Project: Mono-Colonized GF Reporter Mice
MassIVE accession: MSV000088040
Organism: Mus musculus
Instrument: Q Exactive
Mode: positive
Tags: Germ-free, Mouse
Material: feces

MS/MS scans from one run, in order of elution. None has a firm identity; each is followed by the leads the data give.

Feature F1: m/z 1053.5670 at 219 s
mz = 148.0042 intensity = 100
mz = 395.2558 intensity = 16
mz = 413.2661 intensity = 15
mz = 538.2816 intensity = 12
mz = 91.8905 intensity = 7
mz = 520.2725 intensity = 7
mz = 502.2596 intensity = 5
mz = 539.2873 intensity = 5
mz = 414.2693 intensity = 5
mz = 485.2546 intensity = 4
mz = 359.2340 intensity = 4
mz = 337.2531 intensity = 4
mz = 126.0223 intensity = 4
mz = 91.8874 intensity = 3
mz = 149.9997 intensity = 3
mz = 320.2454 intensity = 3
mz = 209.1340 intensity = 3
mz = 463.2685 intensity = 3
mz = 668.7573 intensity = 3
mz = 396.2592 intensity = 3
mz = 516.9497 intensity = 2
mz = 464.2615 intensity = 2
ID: Composition C52H90N2NaO14S2+; not identified further. This scan alone may not settle the call.
Candidates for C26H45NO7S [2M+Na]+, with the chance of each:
- Taurocholic acid, CC(CCC(=O)NCCS(=O)(=O)O)C1CCC2C3C(O)CC4CC(O)CCC4(C)C3CC(O)C12C (30%)
- taurohyocholic acid, CC(CCC(=O)NCCS(=O)(=O)O)C1CCC2C3C(O)C(O)C4CC(O)CCC4(C)C3CCC12C (5%)
- CC(CCC(=O)NCCS(=O)(=O)O)C1CCC2C3(O)CCC4CC(O)CCC4(C)C3CC(O)C12C (3%)
- something else (62%)

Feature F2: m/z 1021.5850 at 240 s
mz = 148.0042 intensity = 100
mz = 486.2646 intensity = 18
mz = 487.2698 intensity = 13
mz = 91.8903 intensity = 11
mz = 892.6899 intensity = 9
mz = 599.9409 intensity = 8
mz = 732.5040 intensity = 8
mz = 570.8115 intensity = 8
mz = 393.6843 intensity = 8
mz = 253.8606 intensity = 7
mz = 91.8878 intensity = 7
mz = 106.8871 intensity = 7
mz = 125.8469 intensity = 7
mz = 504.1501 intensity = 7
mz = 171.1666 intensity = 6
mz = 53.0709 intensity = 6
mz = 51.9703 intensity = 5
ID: Composition C52H90N2NaO12S2+; not identified further. This scan alone may not settle the call.

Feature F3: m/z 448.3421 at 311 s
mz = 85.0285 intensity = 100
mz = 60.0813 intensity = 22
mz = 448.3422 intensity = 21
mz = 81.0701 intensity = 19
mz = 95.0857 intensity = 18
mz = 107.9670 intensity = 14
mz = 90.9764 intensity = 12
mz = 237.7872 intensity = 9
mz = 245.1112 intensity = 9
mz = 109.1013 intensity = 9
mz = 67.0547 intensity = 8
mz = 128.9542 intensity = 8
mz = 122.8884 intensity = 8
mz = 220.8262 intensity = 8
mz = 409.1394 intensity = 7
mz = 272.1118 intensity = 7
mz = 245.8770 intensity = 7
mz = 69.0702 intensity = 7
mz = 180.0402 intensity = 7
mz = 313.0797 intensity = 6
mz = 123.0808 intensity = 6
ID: Composition C27H46NO4+; not identified further. This scan alone may not settle the call.
Assigned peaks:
- 448.3422 precursor
- 123.0808 C8H11O+
- 109.1013 C8H13+
- 95.0857 C7H11+
- 85.0285 C4H5O2+
- 81.0701 C6H9+
- 69.0702 C5H9+
- 67.0547 C5H7+
- 60.0813 C3H10N+
